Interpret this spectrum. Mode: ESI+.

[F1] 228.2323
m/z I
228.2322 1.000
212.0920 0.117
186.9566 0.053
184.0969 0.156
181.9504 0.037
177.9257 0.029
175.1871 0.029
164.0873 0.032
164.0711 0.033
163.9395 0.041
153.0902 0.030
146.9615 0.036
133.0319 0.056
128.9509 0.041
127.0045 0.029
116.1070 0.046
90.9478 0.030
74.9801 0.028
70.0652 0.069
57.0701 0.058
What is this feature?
Reads as inorganic or metal-containing ion. A better scan would help confirm this. Estimated probability 0.78. RT 141 s.

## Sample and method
Sample origin: Mus musculus
Instrument: Q Exactive
Extract: 70% methanol
Material: feces
Genotype: heterozygous Baat knockout
Study: BAAT knockout mouse metabolome
